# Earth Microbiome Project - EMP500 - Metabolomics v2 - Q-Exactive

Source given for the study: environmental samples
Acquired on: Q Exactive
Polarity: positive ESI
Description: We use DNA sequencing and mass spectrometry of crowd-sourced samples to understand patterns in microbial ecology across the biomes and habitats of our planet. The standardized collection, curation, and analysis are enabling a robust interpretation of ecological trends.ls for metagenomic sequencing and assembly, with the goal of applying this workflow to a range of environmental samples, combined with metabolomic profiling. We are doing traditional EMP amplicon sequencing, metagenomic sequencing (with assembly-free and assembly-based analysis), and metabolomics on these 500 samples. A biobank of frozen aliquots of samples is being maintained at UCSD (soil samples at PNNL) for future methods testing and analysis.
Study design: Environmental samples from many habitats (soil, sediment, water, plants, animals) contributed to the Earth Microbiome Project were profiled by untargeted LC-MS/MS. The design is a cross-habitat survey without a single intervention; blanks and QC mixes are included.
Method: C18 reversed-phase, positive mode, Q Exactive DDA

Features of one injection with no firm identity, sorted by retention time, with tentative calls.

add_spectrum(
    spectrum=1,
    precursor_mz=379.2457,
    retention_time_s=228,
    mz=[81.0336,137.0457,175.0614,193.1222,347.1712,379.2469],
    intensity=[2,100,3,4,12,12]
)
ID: Ion formula probably C20H36NaO5+. Another ion of the same compound would help confirm this.

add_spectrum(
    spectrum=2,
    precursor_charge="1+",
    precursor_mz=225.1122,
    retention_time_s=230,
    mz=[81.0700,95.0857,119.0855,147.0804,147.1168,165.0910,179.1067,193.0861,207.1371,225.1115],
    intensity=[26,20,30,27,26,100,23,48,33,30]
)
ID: Ion C12H17O4+, likely [M+H]+ of C12H16O4; structure open.
Peaks: 81.0700: C6H9+; 95.0857: C7H11+; 119.0855: C9H11+; 147.0804: C10H11O+; 165.0910: C10H13O2+; 179.1067: C11H15O2+; 193.0861: C11H13O3+; 225.1115: precursor

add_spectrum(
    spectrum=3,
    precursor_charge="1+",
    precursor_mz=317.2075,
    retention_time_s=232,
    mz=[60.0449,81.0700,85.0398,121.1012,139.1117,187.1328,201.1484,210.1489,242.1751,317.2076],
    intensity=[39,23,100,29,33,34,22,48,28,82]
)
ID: Ion formula probably C18H30NaO3+. Another ion of the same compound would help confirm this.

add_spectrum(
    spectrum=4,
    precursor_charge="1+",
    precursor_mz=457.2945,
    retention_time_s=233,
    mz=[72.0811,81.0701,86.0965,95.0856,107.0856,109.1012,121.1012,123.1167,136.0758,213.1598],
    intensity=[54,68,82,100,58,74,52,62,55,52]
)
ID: Small ions: 136.0758 C8H10NO+, 123.1167 C9H15+, 109.1012 C8H13+, 107.0856 C8H11+, 95.0856 C7H11+, 86.0965 C5H12N+, 81.0701 C6H9+, 72.0811 C4H10N+. Commonly read as 136.0758 (tyrosine immonium), 86.0965 (leucine or isoleucine immonium), though other structures fit.

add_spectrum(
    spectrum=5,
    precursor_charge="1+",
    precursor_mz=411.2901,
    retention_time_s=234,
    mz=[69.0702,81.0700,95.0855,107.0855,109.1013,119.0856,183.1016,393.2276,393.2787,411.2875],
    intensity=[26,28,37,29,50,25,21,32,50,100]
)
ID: Losses from the precursor: H2O to 393.2787. Small ions: 119.0856 C9H11+, 109.1013 C8H13+, 107.0855 C8H11+, 95.0855 C7H11+, 81.0700 C6H9+, 69.0702 C5H9+.

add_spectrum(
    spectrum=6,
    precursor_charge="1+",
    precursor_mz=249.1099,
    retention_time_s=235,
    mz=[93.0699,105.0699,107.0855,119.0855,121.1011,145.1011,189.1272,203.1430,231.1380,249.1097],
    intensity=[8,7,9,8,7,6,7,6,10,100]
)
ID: Ion C12H18NaO4+, likely [M+Na]+ of C12H18O4; structure open. A better scan would help confirm this.
Peaks: 93.0699: C7H9+; 105.0699: C8H9+; 107.0855: C8H11+; 119.0855: C9H11+; 249.1097: precursor

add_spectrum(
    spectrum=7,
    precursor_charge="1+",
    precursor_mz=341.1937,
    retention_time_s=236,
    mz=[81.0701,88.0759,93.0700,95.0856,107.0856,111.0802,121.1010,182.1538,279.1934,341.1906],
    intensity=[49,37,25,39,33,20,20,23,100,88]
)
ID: Small ions: 111.0802 C7H11O+, 107.0856 C8H11+, 95.0856 C7H11+, 93.0700 C7H9+, 88.0759 C4H10NO+, 81.0701 C6H9+.

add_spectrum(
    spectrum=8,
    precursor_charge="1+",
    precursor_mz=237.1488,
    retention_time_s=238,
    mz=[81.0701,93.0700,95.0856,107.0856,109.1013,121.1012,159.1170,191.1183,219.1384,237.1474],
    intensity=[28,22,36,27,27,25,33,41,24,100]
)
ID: The ion is C14H21O3+.
Peaks: 81.0701: C6H9+; 93.0700: C7H9+; 95.0856: C7H11+; 107.0856: C8H11+; 109.1013: C8H13+; 159.1170: C12H15+; 219.1384: C14H19O2+; 237.1474: precursor

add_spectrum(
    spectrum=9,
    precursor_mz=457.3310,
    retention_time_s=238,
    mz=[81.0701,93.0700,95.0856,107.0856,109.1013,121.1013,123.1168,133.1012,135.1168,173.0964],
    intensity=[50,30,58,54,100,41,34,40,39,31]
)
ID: Small ions: 123.1168 C9H15+, 109.1013 C8H13+, 107.0856 C8H11+, 95.0856 C7H11+, 93.0700 C7H9+, 81.0701 C6H9+.

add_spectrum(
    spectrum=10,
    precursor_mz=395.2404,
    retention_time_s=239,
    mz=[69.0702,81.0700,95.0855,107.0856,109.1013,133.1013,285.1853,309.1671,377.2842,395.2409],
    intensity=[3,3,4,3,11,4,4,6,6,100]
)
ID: Ion C20H36NaO6+, likely [M+Na]+ of C20H36O6; structure open. A better scan would help confirm this.
Peaks: 69.0702: C5H9+; 81.0700: C6H9+; 95.0855: C7H11+; 107.0856: C8H11+; 109.1013: C8H13+; 285.1853: C19H25O2+; 309.1671: C15H26NaO5+; 395.2409: precursor

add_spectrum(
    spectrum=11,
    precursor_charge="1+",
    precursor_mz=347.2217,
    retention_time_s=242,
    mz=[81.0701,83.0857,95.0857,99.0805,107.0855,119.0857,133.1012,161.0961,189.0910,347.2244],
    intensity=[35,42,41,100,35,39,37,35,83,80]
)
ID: Small ions: 119.0857 C9H11+, 107.0855 C8H11+, 99.0805 C6H11O+, 95.0857 C7H11+, 83.0857 C6H11+, 81.0701 C6H9+.

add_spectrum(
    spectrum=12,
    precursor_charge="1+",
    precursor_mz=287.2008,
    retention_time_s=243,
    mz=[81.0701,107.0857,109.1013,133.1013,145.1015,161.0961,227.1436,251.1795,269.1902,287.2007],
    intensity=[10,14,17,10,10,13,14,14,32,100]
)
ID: Losses from the precursor: H2O to 269.1902, 2 H2O to 251.1795. Small ions: 109.1013 C8H13+, 107.0857 C8H11+, 81.0701 C6H9+.

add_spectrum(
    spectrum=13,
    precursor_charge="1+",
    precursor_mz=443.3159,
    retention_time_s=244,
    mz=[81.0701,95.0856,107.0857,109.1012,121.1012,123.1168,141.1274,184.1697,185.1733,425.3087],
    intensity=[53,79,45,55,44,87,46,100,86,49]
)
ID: Ion formula probably C28H43O4+.
Peaks: 81.0701: C6H9+; 95.0856: C7H11+; 107.0857: C8H11+; 109.1012: C8H13+; 123.1168: C9H15+; 141.1274: C9H17O+

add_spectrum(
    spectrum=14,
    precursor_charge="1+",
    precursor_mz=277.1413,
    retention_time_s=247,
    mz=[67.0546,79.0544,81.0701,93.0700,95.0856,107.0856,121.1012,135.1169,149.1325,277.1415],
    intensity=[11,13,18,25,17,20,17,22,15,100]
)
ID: Ion C14H22NaO4+, likely [M+Na]+ of C14H22O4; structure open.
Peaks: 67.0546: C5H7+; 79.0544: C6H7+; 81.0701: C6H9+; 93.0700: C7H9+; 95.0856: C7H11+; 107.0856: C8H11+; 149.1325: C11H17+; 277.1415: precursor

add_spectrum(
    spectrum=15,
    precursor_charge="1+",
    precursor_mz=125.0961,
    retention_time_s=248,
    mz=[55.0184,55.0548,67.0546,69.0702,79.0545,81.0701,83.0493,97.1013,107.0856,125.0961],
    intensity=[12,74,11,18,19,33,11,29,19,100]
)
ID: Ion C8H13O+, likely [M+H]+ of C8H12O; structure open.
Peaks: 55.0184: C3H3O+; 55.0548: C4H7+; 67.0546: C5H7+; 69.0702: C5H9+; 79.0545: C6H7+; 81.0701: C6H9+; 83.0493: C5H7O+; 97.1013: C7H13+; 107.0856: C8H11+; 125.0961: precursor

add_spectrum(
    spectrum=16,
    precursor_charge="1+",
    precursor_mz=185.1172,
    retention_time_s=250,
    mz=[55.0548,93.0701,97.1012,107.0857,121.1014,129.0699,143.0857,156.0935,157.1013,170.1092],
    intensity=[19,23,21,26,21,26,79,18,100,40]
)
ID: Ion C10H17O3+, likely [M+H]+ of C10H16O3; structure open.

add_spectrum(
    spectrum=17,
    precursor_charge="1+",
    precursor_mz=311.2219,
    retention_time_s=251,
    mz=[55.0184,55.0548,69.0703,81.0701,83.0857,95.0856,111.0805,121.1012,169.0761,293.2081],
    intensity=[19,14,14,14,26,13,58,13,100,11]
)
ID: The ion is C18H31O4+.
Peaks: 55.0184: C3H3O+; 55.0548: C4H7+; 69.0703: C5H9+; 81.0701: C6H9+; 83.0857: C6H11+; 95.0856: C7H11+; 111.0805: C7H11O+

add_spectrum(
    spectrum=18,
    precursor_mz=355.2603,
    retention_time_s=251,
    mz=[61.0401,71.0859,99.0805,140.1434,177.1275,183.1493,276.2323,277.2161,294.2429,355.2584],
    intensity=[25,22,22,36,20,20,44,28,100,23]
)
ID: Ion C19H35N2O4+, likely [M+H]+ of C19H34N2O4; structure open. A better scan would help confirm this.
Peaks: 71.0859: C5H11+; 99.0805: C6H11O+; 140.1434: C9H18N+; 177.1275: C12H17O+; 183.1493: C10H19N2O+; 276.2323: C18H30NO+; 277.2161: C18H29O2+; 294.2429: C18H32NO2+; 355.2584: precursor

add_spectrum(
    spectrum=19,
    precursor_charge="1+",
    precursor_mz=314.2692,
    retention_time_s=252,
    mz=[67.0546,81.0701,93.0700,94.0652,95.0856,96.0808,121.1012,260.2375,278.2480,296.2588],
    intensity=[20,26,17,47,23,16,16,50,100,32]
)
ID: A weak lead: SPB 18:2;O3, C18H35NO3, [M+H]+.
Peaks: 67.0546: C5H7+; 81.0701: C6H9+; 93.0700: C7H9+; 94.0652: C6H8N+; 95.0856: C7H11+; 96.0808: C6H10N+; 260.2375: C18H30N+; 278.2480: C18H32NO+; 296.2588: C18H34NO2+

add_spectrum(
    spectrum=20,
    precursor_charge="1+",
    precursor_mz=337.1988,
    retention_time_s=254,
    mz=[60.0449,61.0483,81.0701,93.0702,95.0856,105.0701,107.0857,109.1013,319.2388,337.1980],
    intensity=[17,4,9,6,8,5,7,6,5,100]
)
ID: Small ions: 109.1013 C8H13+, 107.0857 C8H11+, 105.0701 C8H9+, 95.0856 C7H11+, 93.0702 C7H9+, 81.0701 C6H9+.

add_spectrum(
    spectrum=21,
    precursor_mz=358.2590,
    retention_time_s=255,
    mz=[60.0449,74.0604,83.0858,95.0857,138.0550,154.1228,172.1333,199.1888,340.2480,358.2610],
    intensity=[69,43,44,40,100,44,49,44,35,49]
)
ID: Ion C19H36NO5+, likely [M+H]+ of C19H35NO5; structure open.
Peaks: 60.0449: C2H6NO+; 74.0604: C3H8NO+; 83.0858: C6H11+; 95.0857: C7H11+; 138.0550: C7H8NO2+; 154.1228: C9H16NO+; 172.1333: C9H18NO2+; 340.2480: C19H34NO4+; 358.2610: precursor

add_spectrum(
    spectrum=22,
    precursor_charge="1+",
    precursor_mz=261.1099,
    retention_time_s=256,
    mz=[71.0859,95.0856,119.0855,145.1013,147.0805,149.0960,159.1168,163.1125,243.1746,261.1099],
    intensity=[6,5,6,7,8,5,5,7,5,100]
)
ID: Small ions: 159.1168 C12H15+, 149.0960 C10H13O+, 119.0855 C9H11+, 95.0856 C7H11+, 71.0859 C5H11+.

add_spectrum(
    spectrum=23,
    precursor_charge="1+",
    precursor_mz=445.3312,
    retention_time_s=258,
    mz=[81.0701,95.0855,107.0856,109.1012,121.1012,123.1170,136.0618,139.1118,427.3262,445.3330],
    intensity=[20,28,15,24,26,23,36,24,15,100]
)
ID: The ion is C28H45O4+.
Peaks: 81.0701: C6H9+; 95.0855: C7H11+; 107.0856: C8H11+; 109.1012: C8H13+; 123.1170: C9H15+; 139.1118: C9H15O+; 445.3330: precursor

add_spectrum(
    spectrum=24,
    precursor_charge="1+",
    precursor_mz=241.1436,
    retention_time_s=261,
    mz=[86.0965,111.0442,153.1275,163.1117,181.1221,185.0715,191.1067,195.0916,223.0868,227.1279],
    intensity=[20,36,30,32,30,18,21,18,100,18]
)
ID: Losses from the precursor: C2H4O2 to 181.1221. Small ions: 163.1117 C11H15O+, 153.1275 C10H17O+, 111.0442 C6H7O2+, 86.0965 C5H12N+. Commonly read as 86.0965 (leucine or isoleucine immonium), though other structures fit.

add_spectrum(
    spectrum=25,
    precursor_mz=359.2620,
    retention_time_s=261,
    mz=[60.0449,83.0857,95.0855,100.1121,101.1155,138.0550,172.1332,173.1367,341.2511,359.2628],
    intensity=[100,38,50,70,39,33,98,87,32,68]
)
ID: Losses from the precursor: H2O to 341.2511. Small ions: 138.0550 C7H8NO2+, 100.1121 C6H14N+, 95.0855 C7H11+, 83.0857 C6H11+, 60.0449 C2H6NO+.

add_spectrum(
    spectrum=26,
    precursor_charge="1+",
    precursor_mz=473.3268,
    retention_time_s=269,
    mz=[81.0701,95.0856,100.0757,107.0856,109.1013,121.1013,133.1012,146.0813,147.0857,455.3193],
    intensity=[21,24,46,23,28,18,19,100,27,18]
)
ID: Ion formula probably C29H45O5+.
Peaks: 81.0701: C6H9+; 95.0856: C7H11+; 107.0856: C8H11+; 109.1013: C8H13+

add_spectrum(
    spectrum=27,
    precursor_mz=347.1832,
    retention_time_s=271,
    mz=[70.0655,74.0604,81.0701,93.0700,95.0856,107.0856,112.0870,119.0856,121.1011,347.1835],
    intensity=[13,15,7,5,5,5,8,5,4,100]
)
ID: Candidate ion formulas, none certain: C16H23N6O3+, score 0.66. Top candidate: [M+H]+ of C16H22N6O3. If C16H23N6O3+: peaks explained: 119.0856 C9H11+, 112.0870 C5H10N3+, 107.0856 C8H11+, 95.0856 C7H11+, 93.0700 C7H9+, 81.0701 C6H9+, 74.0604 C3H8NO+, 70.0655 C4H8N+.

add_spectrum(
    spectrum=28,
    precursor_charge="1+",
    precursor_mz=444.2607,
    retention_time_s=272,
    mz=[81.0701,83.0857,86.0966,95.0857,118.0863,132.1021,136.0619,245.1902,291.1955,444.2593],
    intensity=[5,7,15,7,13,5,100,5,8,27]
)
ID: Ion formula probably C23H34N5O4+. Another ion of the same compound would help confirm this.
Peaks: 81.0701: C6H9+; 83.0857: C6H11+; 86.0966: C5H12N+; 95.0857: C7H11+; 118.0863: C5H12NO2+; 132.1021: C6H14NO2+; 136.0619: C5H6N5+; 245.1902: C17H25O+; 291.1955: C18H27O3+; 444.2593: precursor

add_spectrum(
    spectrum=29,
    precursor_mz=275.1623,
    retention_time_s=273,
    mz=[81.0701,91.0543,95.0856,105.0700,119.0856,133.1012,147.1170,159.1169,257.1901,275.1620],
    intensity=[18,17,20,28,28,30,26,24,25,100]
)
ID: Ion formula probably C15H24NaO3+.
Peaks: 81.0701: C6H9+; 91.0543: C7H7+; 95.0856: C7H11+; 105.0700: C8H9+; 119.0856: C9H11+; 159.1169: C12H15+; 275.1620: precursor

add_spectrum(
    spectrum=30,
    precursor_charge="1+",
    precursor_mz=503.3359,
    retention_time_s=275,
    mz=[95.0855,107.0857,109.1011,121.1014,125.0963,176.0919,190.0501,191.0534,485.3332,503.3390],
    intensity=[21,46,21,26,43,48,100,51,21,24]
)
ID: The ion is C30H47O6+. A better scan would help confirm this.
Peaks: 95.0855: C7H11+; 107.0857: C8H11+; 109.1011: C8H13+; 125.0963: C8H13O+; 503.3390: precursor

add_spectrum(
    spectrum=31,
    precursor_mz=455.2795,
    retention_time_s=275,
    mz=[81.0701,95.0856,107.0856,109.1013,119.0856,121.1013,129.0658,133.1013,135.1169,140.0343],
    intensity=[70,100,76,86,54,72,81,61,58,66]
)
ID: Ion formula probably C28H39O5+.
Peaks: 81.0701: C6H9+; 95.0856: C7H11+; 107.0856: C8H11+; 109.1013: C8H13+; 119.0856: C9H11+

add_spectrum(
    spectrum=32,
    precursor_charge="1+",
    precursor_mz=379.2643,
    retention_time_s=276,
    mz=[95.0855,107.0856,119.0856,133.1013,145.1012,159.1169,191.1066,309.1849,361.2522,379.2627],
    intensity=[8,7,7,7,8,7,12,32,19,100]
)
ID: Ion formula probably C26H35O2+.
Peaks: 95.0855: C7H11+; 107.0856: C8H11+; 119.0856: C9H11+; 159.1169: C12H15+; 191.1066: C12H15O2+; 309.1849: C21H25O2+; 361.2522: C26H33O+; 379.2627: precursor

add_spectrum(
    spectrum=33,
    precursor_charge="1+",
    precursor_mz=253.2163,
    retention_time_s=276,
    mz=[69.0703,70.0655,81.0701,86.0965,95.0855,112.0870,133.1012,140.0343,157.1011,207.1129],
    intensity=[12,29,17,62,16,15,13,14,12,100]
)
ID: Small ions: 95.0855 C7H11+, 81.0701 C6H9+, 69.0703 C5H9+.

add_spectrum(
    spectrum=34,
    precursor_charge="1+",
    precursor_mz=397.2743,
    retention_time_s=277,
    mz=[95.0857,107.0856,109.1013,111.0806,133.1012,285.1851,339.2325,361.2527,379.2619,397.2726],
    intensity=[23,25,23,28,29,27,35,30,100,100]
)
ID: Ion formula probably C26H37O3+.
Peaks: 95.0857: C7H11+; 107.0856: C8H11+; 109.1013: C8H13+; 111.0806: C7H11O+; 285.1851: C19H25O2+; 339.2325: C23H31O2+; 361.2527: C26H33O+; 397.2726: precursor
